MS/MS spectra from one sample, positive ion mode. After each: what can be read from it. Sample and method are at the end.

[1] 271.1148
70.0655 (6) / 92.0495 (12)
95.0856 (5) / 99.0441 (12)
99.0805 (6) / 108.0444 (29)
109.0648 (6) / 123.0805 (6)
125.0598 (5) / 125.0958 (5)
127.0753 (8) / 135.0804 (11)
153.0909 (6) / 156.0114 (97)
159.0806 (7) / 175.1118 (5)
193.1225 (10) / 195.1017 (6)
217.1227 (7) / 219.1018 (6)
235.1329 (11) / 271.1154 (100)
Tentative composition C11H20NaO6+. The call may need more than this one scan. Some main peaks are unassigned, so the spectrum may be mixed. RT 2.2 min.

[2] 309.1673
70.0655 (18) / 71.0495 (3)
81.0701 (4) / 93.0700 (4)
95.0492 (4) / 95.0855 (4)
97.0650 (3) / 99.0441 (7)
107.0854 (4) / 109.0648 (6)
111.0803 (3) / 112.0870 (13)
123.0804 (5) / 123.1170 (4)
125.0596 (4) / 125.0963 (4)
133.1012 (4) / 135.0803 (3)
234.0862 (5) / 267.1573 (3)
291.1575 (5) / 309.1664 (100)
Precursor loses H2O to 291.1575, C2H2O to 267.1573. Small ions: 123.1170 C9H15+, 107.0854 C8H11+, 97.0650 C6H9O+, 95.0855 C7H11+, 93.0700 C7H9+, 81.0701 C6H9+, 71.0495 C4H7O+, 70.0655 C4H8N+. Possible markers: 70.0655 (proline immonium). RT 2.3 min.

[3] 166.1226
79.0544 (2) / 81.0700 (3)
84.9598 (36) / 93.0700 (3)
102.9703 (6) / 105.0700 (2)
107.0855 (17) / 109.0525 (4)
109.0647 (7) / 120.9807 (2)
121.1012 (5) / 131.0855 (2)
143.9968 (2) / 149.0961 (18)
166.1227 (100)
Ion formula C10H16NO+; adduct and structure open. RT 2.3 min.
Peak assignments: m/z 79.0544 C6H7+ (C4H9NO lost); m/z 81.0700 C6H9+ (C4H7NO lost); m/z 93.0700 C7H9+ (C3H7NO lost); m/z 105.0700 C8H9+ (C2H7NO lost); m/z 107.0855 C8H11+ (C2H5NO lost); m/z 109.0525 C6H7NO+•; m/z 109.0647 C7H9O+ (C3H7N lost); m/z 131.0855 C10H11+ (H2O + NH3 lost); m/z 149.0961 C10H13O+ (NH3 lost); m/z 166.1227 C10H16NO+ precursor

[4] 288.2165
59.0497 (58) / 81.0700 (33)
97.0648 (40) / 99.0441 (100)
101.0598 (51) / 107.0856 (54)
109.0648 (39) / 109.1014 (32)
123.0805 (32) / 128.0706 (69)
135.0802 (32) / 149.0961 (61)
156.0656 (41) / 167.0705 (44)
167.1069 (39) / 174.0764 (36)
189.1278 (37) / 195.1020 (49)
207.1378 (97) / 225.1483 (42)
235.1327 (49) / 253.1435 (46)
Tentative composition C15H30NO4+. RT 2.3 min.
Peak assignments: m/z 59.0497 C3H7O+; m/z 81.0700 C6H9+; m/z 97.0648 C6H9O+ (C9H21NO3 lost); m/z 99.0441 C5H7O2+ (C10H23NO2 lost); m/z 101.0598 C5H9O2+ (C10H21NO2 lost); m/z 107.0856 C8H11+ (C7H19NO4 lost); m/z 109.0648 C7H9O+ (C8H21NO3 lost); m/z 109.1014 C8H13+ (C7H17NO4 lost); m/z 149.0961 C10H13O+ (C5H17NO3 lost); m/z 156.0656 C7H10NO3+ (C8H20O lost); m/z 174.0764 C7H12NO4+ (C8H18 lost); m/z 189.1278 C13H17O+ (C2H13NO3 lost); m/z 207.1378 C13H19O2+ (C2H11NO2 lost); m/z 225.1483 C13H21O3+ (C2H9NO lost)

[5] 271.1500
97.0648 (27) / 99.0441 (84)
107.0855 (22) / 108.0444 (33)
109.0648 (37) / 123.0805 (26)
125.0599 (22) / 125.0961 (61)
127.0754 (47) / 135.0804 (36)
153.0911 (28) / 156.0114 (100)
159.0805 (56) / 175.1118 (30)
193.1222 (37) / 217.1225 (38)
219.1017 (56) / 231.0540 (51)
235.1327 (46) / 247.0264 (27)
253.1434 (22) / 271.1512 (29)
Small ions: 107.0855 C8H11+. RT 2.3 min.

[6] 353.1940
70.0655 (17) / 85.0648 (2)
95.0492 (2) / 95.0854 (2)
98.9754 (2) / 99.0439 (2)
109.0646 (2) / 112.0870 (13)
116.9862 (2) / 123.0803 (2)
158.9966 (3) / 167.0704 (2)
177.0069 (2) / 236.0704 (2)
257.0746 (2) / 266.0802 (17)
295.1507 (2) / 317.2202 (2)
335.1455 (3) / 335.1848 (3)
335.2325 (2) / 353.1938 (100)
Precursor loses H2O to 335.1848. Small ions: 95.0854 C7H11+, 70.0655 C4H8N+. Possible markers: 70.0655 (proline immonium). RT 2.3 min.

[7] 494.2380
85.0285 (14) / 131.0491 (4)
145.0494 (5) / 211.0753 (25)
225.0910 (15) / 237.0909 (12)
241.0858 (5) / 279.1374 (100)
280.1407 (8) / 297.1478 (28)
Ion C25H36NO9+, likely [M+NH4]+ of C25H32O9; structure open. Some main peaks are unassigned, so the spectrum may be mixed. RT 2.3 min.

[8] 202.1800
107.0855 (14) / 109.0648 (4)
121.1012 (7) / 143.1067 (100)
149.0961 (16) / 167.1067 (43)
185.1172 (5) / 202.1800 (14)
[M]+ of C11H24NO2, probably Hexanoylcholine, CCCCCC(=O)OCC[N+](C)(C)C. Class: Organonitrogen compounds. RT 2.3 min.
Peak assignments: m/z 107.0855 C8H11+ (C3H13NO2 lost); m/z 109.0648 C7H9O+ (C4H15NO lost); m/z 143.1067 C8H15O2+ (C3H9N lost); m/z 202.1800 C11H24NO2+ precursor
Structure candidates for C11H24NO2 [M]+, most likely first: 0.72 Hexanoylcholine, CCCCCC(=O)OCC[N+](C)(C)C; 0.28 none of these

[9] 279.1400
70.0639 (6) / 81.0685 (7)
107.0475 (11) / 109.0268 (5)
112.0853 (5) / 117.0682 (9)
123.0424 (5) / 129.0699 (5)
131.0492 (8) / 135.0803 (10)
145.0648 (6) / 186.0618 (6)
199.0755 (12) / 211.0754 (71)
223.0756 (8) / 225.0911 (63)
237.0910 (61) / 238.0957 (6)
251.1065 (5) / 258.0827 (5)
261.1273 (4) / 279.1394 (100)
Ion C19H19O2+, likely [M+H]+ of C19H18O2; structure open. RT 2.3 min.
Peak assignments: m/z 129.0699 C10H9+ (C9H10O2 lost); m/z 131.0492 C9H7O+ (C10H12O lost); m/z 145.0648 C10H9O+ (C9H10O lost); m/z 199.0755 C13H11O2+ (C6H8 lost); m/z 211.0754 C14H11O2+ (C5H8 lost); m/z 223.0756 C15H11O2+ (C4H8 lost); m/z 225.0911 C15H13O2+ (C4H6 lost); m/z 237.0910 C16H13O2+ (C3H6 lost); m/z 251.1065 C17H15O2+ (C2H4 lost); m/z 261.1273 C19H17O+ (H2O lost); m/z 279.1394 C19H19O2+ precursor
Structure candidates, most likely first: 0.30 Oc1ccc2cc1Oc1ccc(cc1)CCC=CC=CC2 as [M+H]+; 0.05 Oc1ccc2cc1Oc1ccc(cc1)CCC=CC(O)CC2 as [M+H-H2O]+; 0.65 none of these

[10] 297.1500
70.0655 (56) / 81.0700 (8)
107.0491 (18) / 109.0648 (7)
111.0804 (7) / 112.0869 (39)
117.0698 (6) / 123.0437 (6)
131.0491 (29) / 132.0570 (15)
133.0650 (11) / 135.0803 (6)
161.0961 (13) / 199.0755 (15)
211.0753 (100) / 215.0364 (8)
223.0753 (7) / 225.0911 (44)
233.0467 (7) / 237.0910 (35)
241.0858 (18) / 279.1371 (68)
Small ions: 117.0698 C9H9+, 81.0700 C6H9+, 70.0655 C4H8N+. Possible markers: 70.0655 (proline immonium). RT 2.3 min.

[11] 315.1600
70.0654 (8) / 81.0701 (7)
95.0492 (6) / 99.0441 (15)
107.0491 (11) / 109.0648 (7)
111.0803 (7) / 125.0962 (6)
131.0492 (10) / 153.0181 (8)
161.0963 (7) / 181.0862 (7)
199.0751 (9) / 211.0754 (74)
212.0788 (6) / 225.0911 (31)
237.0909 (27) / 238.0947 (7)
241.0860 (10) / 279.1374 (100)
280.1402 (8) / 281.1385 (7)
Ion C19H23O4+, likely [M+H]+ of C19H22O4; structure open. RT 2.3 min.
Peak assignments: m/z 81.0701 C6H9+; m/z 95.0492 C6H7O+; m/z 99.0441 C5H7O2+; m/z 107.0491 C7H7O+; m/z 109.0648 C7H9O+; m/z 111.0803 C7H11O+; m/z 131.0492 C9H7O+ (C10H16O3 lost); m/z 153.0181 C7H5O4+ (C12H18 lost); m/z 161.0963 C11H13O+ (C8H10O3 lost); m/z 181.0862 C10H13O3+ (C9H10O lost); m/z 199.0751 C13H11O2+ (C6H12O2 lost); m/z 211.0754 C14H11O2+ (C5H12O2 lost); m/z 225.0911 C15H13O2+ (C4H10O2 lost); m/z 237.0909 C16H13O2+ (C3H10O2 lost); m/z 241.0860 C15H13O3+ (C4H10O lost); m/z 279.1374 C19H19O2+ (2 H2O lost)
Structure candidates for C19H22O4 [M+H]+, most likely first: 0.18 Oc1ccc2cc1Oc1ccc(cc1)CCC(O)CC(O)CC2; 0.05 Oc1ccc2cc1Oc1ccc(cc1)CCCCC(O)C(O)C2 (in silico); 0.77 none of these

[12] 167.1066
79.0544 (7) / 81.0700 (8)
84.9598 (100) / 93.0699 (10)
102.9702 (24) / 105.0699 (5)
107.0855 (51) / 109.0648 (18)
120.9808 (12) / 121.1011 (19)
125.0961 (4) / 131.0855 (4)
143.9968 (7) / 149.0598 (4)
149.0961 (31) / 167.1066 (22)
Ion formula C10H15O2+; adduct and structure open. Possibly formed in the source. RT 2.3 min.

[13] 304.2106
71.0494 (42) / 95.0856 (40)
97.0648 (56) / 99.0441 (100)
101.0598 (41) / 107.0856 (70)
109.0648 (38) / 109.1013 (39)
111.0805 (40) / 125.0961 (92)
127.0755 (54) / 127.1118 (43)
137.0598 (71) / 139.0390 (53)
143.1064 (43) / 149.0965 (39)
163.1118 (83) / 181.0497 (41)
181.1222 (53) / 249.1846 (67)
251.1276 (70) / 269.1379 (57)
A weak lead: CAR 8:0;O, C15H29NO5, [M+H]+. A better scan would help confirm this. RT 2.4 min.
Peak assignments: m/z 71.0494 C4H7O+; m/z 95.0856 C7H11+; m/z 97.0648 C6H9O+; m/z 99.0441 C5H7O2+; m/z 101.0598 C5H9O2+; m/z 107.0856 C8H11+ (C7H19NO5 lost); m/z 109.0648 C7H9O+ (C8H21NO4 lost); m/z 109.1013 C8H13+ (C7H17NO5 lost); m/z 111.0805 C7H11O+ (C8H19NO4 lost); m/z 127.0755 C7H11O2+ (C8H19NO3 lost); m/z 127.1118 C8H15O+ (C7H15NO4 lost); m/z 137.0598 C8H9O2+ (C7H21NO3 lost); m/z 139.0390 C7H7O3+ (C8H23NO2 lost); m/z 143.1064 C8H15O2+ (C7H15NO3 lost); m/z 149.0965 C10H13O+ (C5H17NO4 lost); m/z 163.1118 C11H15O+ (C4H15NO4 lost)

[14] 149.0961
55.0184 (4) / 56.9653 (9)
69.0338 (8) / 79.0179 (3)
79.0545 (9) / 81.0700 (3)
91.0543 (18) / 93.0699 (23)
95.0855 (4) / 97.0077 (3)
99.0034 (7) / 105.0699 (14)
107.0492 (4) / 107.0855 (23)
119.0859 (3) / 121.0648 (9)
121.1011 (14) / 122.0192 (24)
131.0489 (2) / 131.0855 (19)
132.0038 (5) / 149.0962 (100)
Ion formula C10H13O+; adduct and structure open. Possibly formed in the source. RT 2.4 min.
Peak assignments: m/z 55.0184 C3H3O+ (C7H10 lost); m/z 69.0338 C4H5O+ (C6H8 lost); m/z 79.0179 C5H3O+ (C5H10 lost); m/z 79.0545 C6H7+ (C4H6O lost); m/z 81.0700 C6H9+ (C4H4O lost); m/z 91.0543 C7H7+ (C3H6O lost); m/z 93.0699 C7H9+ (C3H4O lost); m/z 95.0855 C7H11+ (C3H2O lost); m/z 105.0699 C8H9+ (C2H4O lost); m/z 107.0492 C7H7O+ (C3H6 lost); m/z 107.0855 C8H11+ (C2H2O lost); m/z 119.0859 C9H11+ (CH2O lost); m/z 121.0648 C8H9O+ (C2H4 lost); m/z 131.0855 C10H11+ (H2O lost); m/z 149.0962 C10H13O+ precursor

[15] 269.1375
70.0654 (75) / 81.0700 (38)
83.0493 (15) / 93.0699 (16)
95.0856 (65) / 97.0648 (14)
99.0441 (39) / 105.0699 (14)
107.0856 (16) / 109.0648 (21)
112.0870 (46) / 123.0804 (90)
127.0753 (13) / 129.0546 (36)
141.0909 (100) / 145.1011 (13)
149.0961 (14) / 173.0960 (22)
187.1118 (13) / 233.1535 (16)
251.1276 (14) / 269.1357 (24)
Precursor loses H2O to 251.1276, C6H10O5 to 107.0856. Small ions: 145.1011 C11H13+, 107.0856 C8H11+, 105.0699 C8H9+, 95.0856 C7H11+, 93.0699 C7H9+, 81.0700 C6H9+, 70.0654 C4H8N+. Possible markers: 70.0654 (proline immonium). RT 2.4 min.

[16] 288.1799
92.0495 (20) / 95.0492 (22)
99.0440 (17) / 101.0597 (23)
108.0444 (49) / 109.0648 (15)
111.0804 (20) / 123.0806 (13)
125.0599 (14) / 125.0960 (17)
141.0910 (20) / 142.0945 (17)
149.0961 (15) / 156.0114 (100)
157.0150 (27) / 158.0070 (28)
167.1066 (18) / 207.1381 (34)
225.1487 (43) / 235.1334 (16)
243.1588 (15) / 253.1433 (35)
Ion C14H26NO5+, likely [M+H]+ of C14H25NO5; structure open. Class: Carboxylic acids and derivatives. A better scan would help confirm this. RT 2.4 min.
Peak assignments: m/z 92.0495 C6H6N+ (C8H20O5 lost); m/z 95.0492 C6H7O+ (C8H19NO4 lost); m/z 99.0440 C5H7O2+ (C9H19NO3 lost); m/z 101.0597 C5H9O2+ (C9H17NO3 lost); m/z 108.0444 C6H6NO+ (C8H20O4 lost); m/z 109.0648 C7H9O+ (C7H17NO4 lost); m/z 111.0804 C7H11O+ (C7H15NO4 lost); m/z 125.0599 C7H9O2+ (C7H17NO3 lost); m/z 141.0910 C8H13O2+ (C6H13NO3 lost); m/z 149.0961 C10H13O+ (C4H13NO4 lost); m/z 167.1066 C10H15O2+ (C4H11NO3 lost); m/z 207.1381 C13H19O2+ (CH7NO3 lost); m/z 225.1487 C13H21O3+ (CH5NO2 lost); m/z 235.1334 C14H19O3+ (2 H2O + NH3 lost); m/z 243.1588 C13H23O4+ (CH3NO lost); m/z 253.1433 C14H21O4+ (H2O + NH3 lost)

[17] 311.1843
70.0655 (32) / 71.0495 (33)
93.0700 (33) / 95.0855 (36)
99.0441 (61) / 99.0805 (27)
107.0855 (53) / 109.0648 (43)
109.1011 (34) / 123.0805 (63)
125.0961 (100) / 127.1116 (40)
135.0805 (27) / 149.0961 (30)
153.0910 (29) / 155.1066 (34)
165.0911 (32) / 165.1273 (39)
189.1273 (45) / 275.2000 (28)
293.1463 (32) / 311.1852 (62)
Precursor loses C6H10O4 to 165.1273. Small ions: 109.1011 C8H13+, 107.0855 C8H11+, 95.0855 C7H11+, 93.0700 C7H9+, 71.0495 C4H7O+, 70.0655 C4H8N+. Possible markers: 70.0655 (proline immonium). RT 2.4 min.

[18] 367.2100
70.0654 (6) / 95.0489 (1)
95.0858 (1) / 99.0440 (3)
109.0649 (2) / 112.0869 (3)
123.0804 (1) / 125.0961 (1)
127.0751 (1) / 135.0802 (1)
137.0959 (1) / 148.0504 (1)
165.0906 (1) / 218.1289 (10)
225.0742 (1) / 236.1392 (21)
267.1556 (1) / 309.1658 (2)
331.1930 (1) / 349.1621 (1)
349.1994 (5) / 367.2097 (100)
Precursor loses H2O to 349.1994. Small ions: 70.0654 C4H8N+. Possible markers: 70.0654 (proline immonium). RT 2.4 min.

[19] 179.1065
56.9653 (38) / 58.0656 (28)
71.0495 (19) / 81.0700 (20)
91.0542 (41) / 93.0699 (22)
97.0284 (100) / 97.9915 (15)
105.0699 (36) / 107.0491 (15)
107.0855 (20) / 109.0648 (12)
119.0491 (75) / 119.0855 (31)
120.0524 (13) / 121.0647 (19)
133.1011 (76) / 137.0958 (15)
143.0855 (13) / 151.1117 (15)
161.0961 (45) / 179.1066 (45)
Ion C11H15O2+, likely [M+H]+ of C11H14O2; structure open. RT 2.4 min.
Peak assignments: m/z 71.0495 C4H7O+ (C7H8O lost); m/z 81.0700 C6H9+ (C5H6O2 lost); m/z 91.0542 C7H7+ (C4H8O2 lost); m/z 93.0699 C7H9+ (C4H6O2 lost); m/z 97.0284 C5H5O2+ (C6H10 lost); m/z 105.0699 C8H9+ (C3H6O2 lost); m/z 107.0491 C7H7O+ (C4H8O lost); m/z 107.0855 C8H11+ (C3H4O2 lost); m/z 109.0648 C7H9O+ (C4H6O lost); m/z 119.0491 C8H7O+ (C3H8O lost); m/z 119.0855 C9H11+ (C2H4O2 lost); m/z 121.0647 C8H9O+ (C3H6O lost); m/z 137.0958 C9H13O+ (C2H2O lost); m/z 143.0855 C11H11+ (2 H2O lost); m/z 151.1117 C10H15O+ (CO lost); m/z 161.0961 C11H13O+ (H2O lost); m/z 179.1066 C11H15O2+ precursor

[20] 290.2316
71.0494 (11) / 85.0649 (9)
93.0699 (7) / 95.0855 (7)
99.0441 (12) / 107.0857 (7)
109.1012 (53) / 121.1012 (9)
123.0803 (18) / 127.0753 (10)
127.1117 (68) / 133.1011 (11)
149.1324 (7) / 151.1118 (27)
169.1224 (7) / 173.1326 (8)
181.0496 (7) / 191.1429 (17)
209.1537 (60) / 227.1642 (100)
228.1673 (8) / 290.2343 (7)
Ion C15H32NO4+, likely [M+NH4]+ of C15H28O4; structure open. RT 2.5 min.
Peak assignments: m/z 71.0494 C4H7O+; m/z 85.0649 C5H9O+; m/z 93.0699 C7H9+ (C8H23NO4 lost); m/z 95.0855 C7H11+ (C8H21NO4 lost); m/z 99.0441 C5H7O2+ (C10H25NO2 lost); m/z 107.0857 C8H11+ (C7H21NO4 lost); m/z 109.1012 C8H13+ (C7H19NO4 lost); m/z 127.0753 C7H11O2+ (C8H21NO2 lost); m/z 127.1117 C8H15O+ (C7H17NO3 lost); m/z 149.1324 C11H17+ (C4H15NO4 lost); m/z 151.1118 C10H15O+ (C5H17NO3 lost); m/z 173.1326 C13H17+ (C2H15NO4 lost); m/z 191.1429 C13H19O+ (C2H13NO3 lost); m/z 209.1537 C13H21O2+ (C2H11NO2 lost); m/z 227.1642 C13H23O3+ (C2H9NO lost); m/z 290.2343 C15H32NO4+ precursor

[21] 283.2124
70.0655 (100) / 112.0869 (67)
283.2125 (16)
Candidate ion formulas, none certain: C14H27N4O2+ 0.51. If right, neutral C14H26N4O2, [M+H]+. If C14H27N4O2+: assigned ions: 112.0869 C5H10N3+, 70.0655 C4H8N+. RT 2.5 min.

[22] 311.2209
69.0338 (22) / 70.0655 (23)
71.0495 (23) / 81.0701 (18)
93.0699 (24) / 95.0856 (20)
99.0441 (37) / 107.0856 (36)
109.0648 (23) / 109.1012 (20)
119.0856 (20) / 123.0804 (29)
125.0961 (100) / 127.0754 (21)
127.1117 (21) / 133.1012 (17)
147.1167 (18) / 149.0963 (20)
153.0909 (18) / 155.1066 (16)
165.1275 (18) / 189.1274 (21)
Small ions: 149.0963 C10H13O+, 147.1167 C11H15+, 119.0856 C9H11+, 109.1012 C8H13+, 107.0856 C8H11+, 95.0856 C7H11+, 93.0699 C7H9+, 81.0701 C6H9+, 71.0495 C4H7O+, 70.0655 C4H8N+, 69.0338 C4H5O+. Possible markers: 70.0655 (proline immonium). RT 2.5 min.

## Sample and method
Organism or sample type: Homo sapiens
Instrument: Q Exactive
Run details: extract: ethanol-water (9:1); method: C18 positive ESI, Q Exactive; material: anal region; clinical group: healthy
Dataset: Amerindians UrbanizationGradient
